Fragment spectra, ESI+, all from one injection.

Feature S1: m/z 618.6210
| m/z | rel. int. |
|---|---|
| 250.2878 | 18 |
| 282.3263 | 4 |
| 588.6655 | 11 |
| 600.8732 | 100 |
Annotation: Best ion formula, uncertain: C41H80NO2+. A better scan would help confirm this. Much of the strong signal is not assigned to this ion. Observed at 25.1 min.

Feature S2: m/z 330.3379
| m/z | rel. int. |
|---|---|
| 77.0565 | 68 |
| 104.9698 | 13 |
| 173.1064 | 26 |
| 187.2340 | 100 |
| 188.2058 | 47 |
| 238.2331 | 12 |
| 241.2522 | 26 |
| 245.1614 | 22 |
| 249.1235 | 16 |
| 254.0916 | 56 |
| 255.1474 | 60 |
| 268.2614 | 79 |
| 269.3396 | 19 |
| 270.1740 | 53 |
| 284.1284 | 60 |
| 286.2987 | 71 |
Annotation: Best ion formula, uncertain: C20H44NO2+. Much of the strong signal is not assigned to this ion. Observed at 24.8 min.

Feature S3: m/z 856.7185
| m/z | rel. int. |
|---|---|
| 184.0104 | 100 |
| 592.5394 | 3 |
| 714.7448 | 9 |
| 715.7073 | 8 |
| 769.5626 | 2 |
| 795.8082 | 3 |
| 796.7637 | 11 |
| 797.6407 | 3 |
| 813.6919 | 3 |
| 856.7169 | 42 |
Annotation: Best ion formula, uncertain: C50H99NO7P+. A better scan would help confirm this. Much of the strong signal is not assigned to this ion. Observed at 24.9 min.

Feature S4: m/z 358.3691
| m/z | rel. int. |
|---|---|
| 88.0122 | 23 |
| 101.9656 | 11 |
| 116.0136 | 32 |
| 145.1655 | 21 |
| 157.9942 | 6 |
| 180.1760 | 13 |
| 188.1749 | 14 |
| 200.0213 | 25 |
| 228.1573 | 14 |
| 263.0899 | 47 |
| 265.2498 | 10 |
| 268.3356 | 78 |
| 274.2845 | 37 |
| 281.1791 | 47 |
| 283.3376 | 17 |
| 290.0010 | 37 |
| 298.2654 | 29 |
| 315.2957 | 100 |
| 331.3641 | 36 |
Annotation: Best ion formula, uncertain: C22H48NO2+. Much of the strong signal is not assigned to this ion. Observed at 24.9 min.

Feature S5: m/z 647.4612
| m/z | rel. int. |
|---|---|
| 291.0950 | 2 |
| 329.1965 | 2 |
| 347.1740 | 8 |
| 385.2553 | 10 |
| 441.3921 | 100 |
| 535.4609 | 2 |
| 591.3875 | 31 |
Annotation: The ion is C42H64O3P+. A better scan would help confirm this. Much of the strong signal is not assigned to this ion. Observed at 24.8 min.

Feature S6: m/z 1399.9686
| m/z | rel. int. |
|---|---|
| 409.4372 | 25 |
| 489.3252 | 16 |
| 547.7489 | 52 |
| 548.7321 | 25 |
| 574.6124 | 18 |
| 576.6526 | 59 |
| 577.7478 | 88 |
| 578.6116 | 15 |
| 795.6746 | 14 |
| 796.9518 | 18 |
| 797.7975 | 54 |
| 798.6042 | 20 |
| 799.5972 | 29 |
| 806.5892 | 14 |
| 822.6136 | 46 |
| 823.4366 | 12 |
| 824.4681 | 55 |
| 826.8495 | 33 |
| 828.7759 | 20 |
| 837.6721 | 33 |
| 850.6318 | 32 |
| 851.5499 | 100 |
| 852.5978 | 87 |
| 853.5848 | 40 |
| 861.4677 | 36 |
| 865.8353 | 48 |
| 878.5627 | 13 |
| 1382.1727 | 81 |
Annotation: Best ion formula, uncertain: C77H141O17P2+. This ion alone may not settle the call. Much of the strong signal is not assigned to this ion. Observed at 24.7 min.

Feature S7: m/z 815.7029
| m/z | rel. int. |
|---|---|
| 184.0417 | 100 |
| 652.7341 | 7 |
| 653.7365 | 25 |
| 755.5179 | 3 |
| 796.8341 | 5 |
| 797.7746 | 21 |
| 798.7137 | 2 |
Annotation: Best ion formula, uncertain: C47H96N2O6P+. A better scan would help confirm this. Much of the strong signal is not assigned to this ion. Observed at 24.8 min.

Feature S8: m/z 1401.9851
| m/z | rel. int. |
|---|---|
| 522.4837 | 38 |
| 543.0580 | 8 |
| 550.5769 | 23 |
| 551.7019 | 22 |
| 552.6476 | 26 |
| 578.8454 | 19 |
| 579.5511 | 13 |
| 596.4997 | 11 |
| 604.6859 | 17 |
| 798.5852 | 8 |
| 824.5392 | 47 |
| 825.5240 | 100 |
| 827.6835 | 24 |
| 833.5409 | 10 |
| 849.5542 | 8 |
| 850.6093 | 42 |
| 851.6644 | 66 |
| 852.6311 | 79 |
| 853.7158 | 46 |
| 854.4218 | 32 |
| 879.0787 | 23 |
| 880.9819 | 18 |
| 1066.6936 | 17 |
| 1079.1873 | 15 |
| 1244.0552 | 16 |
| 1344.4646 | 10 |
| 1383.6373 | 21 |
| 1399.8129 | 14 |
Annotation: Best ion formula, uncertain: C77H143O17P2+. This ion alone may not settle the call. Much of the strong signal is not assigned to this ion. Observed at 25.1 min.

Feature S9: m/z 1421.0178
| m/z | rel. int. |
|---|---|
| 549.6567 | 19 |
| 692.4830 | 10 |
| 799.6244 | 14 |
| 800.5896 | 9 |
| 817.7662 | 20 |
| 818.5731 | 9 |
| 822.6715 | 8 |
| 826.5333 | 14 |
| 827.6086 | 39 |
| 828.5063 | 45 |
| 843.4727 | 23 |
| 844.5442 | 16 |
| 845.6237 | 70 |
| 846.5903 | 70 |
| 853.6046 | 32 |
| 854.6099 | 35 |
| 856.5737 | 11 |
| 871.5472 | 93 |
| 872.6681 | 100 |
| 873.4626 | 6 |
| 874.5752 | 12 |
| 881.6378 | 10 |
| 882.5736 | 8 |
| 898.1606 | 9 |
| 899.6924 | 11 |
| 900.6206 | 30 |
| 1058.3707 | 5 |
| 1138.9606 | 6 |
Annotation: Best ion formula, uncertain: C77H146NO17P2+. What was isolated is the M+2 isotope of that ion. Observed at 25.1 min.

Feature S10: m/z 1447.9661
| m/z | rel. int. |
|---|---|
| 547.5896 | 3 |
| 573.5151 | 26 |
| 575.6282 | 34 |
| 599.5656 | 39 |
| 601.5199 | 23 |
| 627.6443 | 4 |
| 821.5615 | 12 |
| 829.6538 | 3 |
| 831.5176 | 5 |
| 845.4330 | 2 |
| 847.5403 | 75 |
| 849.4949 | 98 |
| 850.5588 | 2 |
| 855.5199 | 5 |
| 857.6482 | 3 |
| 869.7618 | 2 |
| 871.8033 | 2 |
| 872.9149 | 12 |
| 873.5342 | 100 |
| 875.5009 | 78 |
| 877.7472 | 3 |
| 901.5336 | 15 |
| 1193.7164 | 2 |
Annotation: Best ion formula, uncertain: C79H142NaO17P2+. This ion alone may not settle the call. Much of the strong signal is not assigned to this ion. Observed at 24.8 min.

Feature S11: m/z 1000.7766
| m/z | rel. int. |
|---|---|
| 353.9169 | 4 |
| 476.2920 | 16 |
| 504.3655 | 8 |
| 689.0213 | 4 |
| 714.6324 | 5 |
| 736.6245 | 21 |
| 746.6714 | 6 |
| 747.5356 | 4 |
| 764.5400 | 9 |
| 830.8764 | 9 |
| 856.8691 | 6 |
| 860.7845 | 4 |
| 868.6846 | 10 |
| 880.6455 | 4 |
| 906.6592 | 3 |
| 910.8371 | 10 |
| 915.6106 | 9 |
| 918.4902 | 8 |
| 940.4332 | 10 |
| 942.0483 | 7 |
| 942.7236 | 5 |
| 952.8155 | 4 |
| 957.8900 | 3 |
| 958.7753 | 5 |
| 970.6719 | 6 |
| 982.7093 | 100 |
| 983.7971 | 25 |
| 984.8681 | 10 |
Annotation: Best ion formula, uncertain: C60H107NO8P+. A better scan would help confirm this. Observed at 25.0 min.

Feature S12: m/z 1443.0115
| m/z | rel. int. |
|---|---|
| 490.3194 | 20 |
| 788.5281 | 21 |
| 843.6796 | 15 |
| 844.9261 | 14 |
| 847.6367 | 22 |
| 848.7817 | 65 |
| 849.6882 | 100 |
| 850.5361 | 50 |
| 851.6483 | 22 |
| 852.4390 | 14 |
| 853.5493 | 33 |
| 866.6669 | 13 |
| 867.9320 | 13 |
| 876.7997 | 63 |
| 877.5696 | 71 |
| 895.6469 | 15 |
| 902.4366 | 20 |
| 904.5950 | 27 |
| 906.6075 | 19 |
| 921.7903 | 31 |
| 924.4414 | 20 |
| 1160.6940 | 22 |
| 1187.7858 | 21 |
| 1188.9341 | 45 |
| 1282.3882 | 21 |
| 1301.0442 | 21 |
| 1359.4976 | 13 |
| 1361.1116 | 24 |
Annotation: Best ion formula, uncertain: C79H146NO17P2+. Much of the strong signal is not assigned to this ion. Observed at 24.8 min.

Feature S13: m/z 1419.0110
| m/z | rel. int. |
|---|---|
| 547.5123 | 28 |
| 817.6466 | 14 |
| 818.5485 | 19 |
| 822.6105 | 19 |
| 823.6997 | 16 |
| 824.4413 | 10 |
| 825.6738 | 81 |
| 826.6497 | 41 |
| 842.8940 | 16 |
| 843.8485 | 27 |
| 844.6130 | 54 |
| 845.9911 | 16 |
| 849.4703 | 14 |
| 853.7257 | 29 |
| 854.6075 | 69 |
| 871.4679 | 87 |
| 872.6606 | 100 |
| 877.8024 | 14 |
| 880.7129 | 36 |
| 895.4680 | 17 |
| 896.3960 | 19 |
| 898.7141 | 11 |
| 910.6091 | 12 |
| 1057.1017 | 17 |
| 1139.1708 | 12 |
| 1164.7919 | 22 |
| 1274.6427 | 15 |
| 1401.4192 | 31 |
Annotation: Best ion formula, uncertain: C77H146NO17P2+. Much of the strong signal is not assigned to this ion. Observed at 25.0 min.

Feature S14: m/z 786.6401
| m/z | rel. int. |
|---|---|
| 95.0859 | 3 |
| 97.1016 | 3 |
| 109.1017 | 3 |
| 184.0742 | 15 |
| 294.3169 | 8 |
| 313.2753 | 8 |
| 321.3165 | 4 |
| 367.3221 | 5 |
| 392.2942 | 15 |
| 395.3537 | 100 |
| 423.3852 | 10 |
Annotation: Tentatively the lipid PE O-40:2 (C45H88NO7P, [M+H]+). Estimated probability 0.55. Observed at 24.9 min.
Fragment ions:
184.0742: C5H15NO4P+
294.3169: C20H40N+
313.2753: C19H37O3+
321.3165: C22H41O+
367.3221: C23H43O3+
392.2942: C20H43NO4P+
395.3537: C25H47O3+
423.3852: C27H51O3+

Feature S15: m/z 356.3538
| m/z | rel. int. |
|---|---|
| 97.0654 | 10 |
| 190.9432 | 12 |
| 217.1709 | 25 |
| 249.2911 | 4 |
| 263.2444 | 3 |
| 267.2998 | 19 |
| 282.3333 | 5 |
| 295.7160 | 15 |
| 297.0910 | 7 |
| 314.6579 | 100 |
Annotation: Best ion formula, uncertain: C22H46NO2+. Much of the strong signal is not assigned to this ion. Observed at 24.8 min.

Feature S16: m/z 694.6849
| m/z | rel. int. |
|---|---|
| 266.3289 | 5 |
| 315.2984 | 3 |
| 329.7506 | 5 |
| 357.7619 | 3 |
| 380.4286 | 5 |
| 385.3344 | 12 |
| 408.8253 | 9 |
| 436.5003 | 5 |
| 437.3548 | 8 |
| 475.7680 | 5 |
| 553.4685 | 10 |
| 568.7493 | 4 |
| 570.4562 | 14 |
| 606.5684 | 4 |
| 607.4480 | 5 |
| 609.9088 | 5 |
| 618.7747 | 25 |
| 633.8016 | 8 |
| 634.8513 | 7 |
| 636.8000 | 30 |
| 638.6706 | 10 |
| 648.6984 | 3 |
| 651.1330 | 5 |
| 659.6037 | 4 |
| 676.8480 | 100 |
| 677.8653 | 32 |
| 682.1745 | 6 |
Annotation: Likely inorganic or metal-containing ion. Estimated probability 0.65. Observed at 25.1 min.

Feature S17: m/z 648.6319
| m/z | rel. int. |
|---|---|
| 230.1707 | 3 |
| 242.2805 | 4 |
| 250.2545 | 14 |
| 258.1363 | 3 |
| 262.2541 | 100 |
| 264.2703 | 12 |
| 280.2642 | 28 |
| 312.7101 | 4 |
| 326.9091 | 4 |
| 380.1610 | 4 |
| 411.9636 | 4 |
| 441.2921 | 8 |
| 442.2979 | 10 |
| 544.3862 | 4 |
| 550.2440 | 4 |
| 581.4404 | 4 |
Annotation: Ion C42H82NO3+, likely [M+H]+ of C42H81NO3; structure open. A better scan would help confirm this. Estimated probability 0.93. Observed at 24.8 min.
Fragment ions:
250.2545: C17H32N+
262.2541: C18H32N+
264.2703: C18H34N+
280.2642: C18H34NO+

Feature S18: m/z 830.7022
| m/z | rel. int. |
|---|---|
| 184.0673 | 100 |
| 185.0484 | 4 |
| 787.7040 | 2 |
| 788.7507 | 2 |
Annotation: Best ion formula, uncertain: C48H97NO7P+. A better scan would help confirm this. Much of the strong signal is not assigned to this ion. Observed at 25.0 min.

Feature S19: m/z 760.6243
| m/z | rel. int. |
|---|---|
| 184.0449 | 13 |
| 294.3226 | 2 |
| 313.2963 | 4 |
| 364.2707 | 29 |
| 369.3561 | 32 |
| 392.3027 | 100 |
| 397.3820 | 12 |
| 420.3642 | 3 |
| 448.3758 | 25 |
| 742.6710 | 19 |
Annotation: Best ion formula, uncertain: C43H87NO7P+. A better scan would help confirm this. Observed at 25.0 min.

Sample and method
Organism: Homo sapiens
Mass spectrometer: LTQ Orbitrap Velos
Preparation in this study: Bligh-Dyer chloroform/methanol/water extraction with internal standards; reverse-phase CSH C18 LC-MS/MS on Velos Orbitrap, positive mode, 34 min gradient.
Treatment: viral protein NSP6 plasmid
Material: cells
Strain: HEK293T
Time: 48 h
Title: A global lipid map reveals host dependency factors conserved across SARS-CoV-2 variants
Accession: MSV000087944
